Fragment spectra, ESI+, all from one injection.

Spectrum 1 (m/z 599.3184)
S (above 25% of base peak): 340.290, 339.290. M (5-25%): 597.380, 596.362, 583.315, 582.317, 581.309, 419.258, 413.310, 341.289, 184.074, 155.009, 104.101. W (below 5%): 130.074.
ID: Ion formula C27H52O12P+; adduct and structure open. Observed at 4.7 min.

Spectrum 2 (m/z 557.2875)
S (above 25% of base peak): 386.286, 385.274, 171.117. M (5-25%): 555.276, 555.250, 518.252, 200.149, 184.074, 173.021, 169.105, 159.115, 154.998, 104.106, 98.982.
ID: Low-mass fragments fit 104.106 C5H14NO+. Possible markers: 104.106 (choline). Observed at 4.6 min.

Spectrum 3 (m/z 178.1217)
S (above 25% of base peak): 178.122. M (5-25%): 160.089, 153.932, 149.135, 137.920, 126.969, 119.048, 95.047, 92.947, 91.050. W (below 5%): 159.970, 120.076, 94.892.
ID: Precursor loses C3H9N to 119.048. Ion formula C11H16NO+; adduct and structure open. This scan alone may not settle the call. Observed at 4.3 min.

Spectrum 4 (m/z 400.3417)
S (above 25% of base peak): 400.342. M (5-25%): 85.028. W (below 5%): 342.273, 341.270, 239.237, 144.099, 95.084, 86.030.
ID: Ion formula C23H46NO4+; adduct and structure open. This scan alone may not settle the call. Observed at 4.8 min.

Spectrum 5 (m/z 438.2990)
S (above 25% of base peak): 438.301, 266.284. M (5-25%): 357.113, 355.998, 310.664, 284.300, 267.286, 250.940, 155.007, 142.026. W (below 5%): 278.834, 224.233, 202.955, 166.007.
ID: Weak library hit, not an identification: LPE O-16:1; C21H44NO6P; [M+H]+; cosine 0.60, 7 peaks. Observed at 4.5 min.

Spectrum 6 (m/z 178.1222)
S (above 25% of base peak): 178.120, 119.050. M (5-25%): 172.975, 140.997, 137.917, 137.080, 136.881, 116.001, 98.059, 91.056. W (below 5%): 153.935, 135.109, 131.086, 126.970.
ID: Precursor loses C3H9N to 119.050. Low-mass fragments fit 131.086 C10H11+. Observed at 4.9 min.

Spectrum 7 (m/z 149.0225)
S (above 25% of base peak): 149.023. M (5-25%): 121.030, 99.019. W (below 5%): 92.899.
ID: Best ion formula, uncertain: C8H5O3+. This scan alone may not settle the call. Observed at 5.0 min.

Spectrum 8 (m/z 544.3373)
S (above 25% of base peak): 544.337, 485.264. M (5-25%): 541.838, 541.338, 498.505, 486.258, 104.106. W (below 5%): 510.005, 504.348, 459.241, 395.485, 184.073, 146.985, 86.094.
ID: Precursor loses C3H9N to 485.264. Likely the lipid LPC 18:1 (C26H52NO7P, [M+Na]+). Observed at 4.6 min.

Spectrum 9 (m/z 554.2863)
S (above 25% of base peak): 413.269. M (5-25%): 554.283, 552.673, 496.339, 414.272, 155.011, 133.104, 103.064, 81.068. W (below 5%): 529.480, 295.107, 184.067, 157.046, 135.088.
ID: Candidate ion formulas, none certain: C25H45N3NaO7S+ (score 0.09, explains 71%). Observed at 4.3 min.

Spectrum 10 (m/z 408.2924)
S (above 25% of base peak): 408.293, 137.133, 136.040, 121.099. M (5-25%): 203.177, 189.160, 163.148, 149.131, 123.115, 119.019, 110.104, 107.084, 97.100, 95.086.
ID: Best ion formula, uncertain: C24H42NO2S+. Observed at 5.0 min.
Ranked candidates for C24H41NO2S [M+H]+: COC(=O)C(N)CSCC=C(C)CCC=C(C)CCC=C(C)CCC=C(C)C, p=0.15; none of these, p=0.85

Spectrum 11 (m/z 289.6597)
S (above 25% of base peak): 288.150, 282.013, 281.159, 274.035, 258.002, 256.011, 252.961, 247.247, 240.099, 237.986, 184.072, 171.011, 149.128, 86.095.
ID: No annotation. Observed at 4.6 min.

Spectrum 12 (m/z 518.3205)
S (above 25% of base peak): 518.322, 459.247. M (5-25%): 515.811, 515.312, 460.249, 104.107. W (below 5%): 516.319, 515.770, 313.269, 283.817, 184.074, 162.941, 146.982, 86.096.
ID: Precursor loses C3H9N to 459.247. Likely the lipid LPC 16:0 (C24H50NO7P, [M+Na]+). Observed at 4.3 min.

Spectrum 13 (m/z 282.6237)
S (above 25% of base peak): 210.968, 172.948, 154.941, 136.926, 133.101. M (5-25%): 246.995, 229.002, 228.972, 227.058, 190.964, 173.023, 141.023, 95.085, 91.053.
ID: No confident match or formula. Observed at 4.1 min.

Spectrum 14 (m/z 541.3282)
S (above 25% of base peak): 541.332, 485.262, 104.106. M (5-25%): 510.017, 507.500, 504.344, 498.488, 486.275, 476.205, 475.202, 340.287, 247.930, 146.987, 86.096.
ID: Low-mass fragments fit 104.106 C5H14NO+, 86.096 C5H12N+. Possible markers: 104.106 (choline). Observed at 4.6 min.

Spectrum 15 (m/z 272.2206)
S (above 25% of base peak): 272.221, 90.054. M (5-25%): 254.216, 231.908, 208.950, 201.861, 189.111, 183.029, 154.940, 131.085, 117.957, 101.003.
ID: Tentatively N-Dodecanoyl-N-methylglycine, CCCCCCCCCCCC(=O)N(C)CC(=O)O or a related isomer (C15H29NO3, [M+H]+). This scan alone may not settle the call. Observed at 4.2 min.
Ranked candidates for C15H29NO3 [M+H]+: N-Dodecanoyl-N-methylglycine, CCCCCCCCCCCC(=O)N(C)CC(=O)O, p=0.59; 2-(dodecanoylamino)propanoic acid, CCCCCCCCCCCC(=O)NC(C)C(=O)O, p=0.05; none of these, p=0.36

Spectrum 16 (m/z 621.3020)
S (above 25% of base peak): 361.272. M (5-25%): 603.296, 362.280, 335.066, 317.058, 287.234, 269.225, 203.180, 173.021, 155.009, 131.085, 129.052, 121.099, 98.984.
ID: Likely the lipid LPI 20:4 (C29H49O12P, [M+H]+). Observed at 4.1 min.

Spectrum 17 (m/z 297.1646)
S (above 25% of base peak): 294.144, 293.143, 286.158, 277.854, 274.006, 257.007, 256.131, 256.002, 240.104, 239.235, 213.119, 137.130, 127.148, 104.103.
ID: Low-mass fragments fit 127.148 C9H19+. Observed at 4.4 min.

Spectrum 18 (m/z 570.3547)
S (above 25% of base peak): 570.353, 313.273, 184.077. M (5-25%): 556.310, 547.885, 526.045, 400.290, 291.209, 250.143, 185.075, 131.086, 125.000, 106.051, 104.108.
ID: Best ion formula, uncertain: C30H53NO7P+. Observed at 4.3 min.

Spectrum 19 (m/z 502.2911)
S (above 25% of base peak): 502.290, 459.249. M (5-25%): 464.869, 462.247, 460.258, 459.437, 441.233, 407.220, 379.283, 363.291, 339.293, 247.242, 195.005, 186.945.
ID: A weak lead: LPE 18:1, C23H46NO7P, [M+Na]+. Observed at 4.5 min.

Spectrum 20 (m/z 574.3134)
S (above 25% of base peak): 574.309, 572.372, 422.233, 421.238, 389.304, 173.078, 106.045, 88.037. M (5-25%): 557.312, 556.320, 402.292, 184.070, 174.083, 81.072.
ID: Ion formula C28H49NO9P+; adduct and structure open. This scan alone may not settle the call. Observed at 4.9 min.

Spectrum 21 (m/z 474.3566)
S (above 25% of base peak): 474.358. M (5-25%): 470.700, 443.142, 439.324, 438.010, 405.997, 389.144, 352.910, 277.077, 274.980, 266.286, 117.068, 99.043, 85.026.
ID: Best ion formula, uncertain: C29H48NO4+. This scan alone may not settle the call. Observed at 4.7 min.

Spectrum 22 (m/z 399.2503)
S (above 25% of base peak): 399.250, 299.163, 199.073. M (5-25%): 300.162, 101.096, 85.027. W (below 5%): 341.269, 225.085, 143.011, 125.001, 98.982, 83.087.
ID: Ion formula C18H40O7P+; adduct and structure open. Another ion of the same compound would help confirm this. Observed at 4.9 min.

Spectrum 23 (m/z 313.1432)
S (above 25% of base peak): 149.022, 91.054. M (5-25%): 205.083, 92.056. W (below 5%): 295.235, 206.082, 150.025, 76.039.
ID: Likely Benzyl butyl phthalate, CCCCOC(=O)c1ccccc1C(=O)OCc1ccccc1 or a close isomer (C19H20O4, [M+H]+). This scan alone may not settle the call. Observed at 5.0 min.
Ranked candidates for C19H20O4 [M+H]+: Benzyl butyl phthalate, CCCCOC(=O)c1ccccc1C(=O)OCc1ccccc1, p=0.85; none of these, p=0.15

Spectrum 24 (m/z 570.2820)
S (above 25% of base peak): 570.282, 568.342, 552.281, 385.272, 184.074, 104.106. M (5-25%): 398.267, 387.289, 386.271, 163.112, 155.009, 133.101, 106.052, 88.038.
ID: Ion formula C28H45NO9P+; adduct and structure open. Class: Glycerophospholipids. This scan alone may not settle the call. Observed at 4.2 min.

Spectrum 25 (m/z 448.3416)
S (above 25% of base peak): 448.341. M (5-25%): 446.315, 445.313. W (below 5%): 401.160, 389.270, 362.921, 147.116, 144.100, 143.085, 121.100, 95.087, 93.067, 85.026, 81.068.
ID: Best ion formula, uncertain: C27H46NO4+. Observed at 4.5 min.

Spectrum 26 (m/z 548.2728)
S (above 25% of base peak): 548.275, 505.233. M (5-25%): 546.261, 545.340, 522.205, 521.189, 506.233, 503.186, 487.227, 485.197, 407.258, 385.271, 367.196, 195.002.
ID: Best ion formula, uncertain: C27H44NNaO7P+. Another ion of the same compound would help confirm this. Observed at 4.1 min.

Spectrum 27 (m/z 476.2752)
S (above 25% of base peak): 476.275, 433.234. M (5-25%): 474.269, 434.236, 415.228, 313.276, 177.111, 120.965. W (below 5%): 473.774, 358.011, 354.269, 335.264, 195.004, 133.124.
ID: Ion formula C21H44NNaO7P+; adduct and structure open. This scan alone may not settle the call. Observed at 4.3 min.

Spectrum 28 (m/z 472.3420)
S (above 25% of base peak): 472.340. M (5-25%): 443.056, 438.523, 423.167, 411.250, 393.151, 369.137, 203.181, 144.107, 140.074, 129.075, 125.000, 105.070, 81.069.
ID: Best ion formula, uncertain: C29H46NO4+. Some main peaks are unassigned, so the spectrum may be mixed. Observed at 4.5 min.

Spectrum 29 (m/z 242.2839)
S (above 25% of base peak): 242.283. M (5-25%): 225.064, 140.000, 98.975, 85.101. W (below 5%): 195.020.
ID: Ion formula C16H36N+; adduct and structure open. Observed at 4.6 min.

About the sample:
Species: Mus musculus
MS platform: maXis
This injection: health: autism spectrum disorder model
Dataset: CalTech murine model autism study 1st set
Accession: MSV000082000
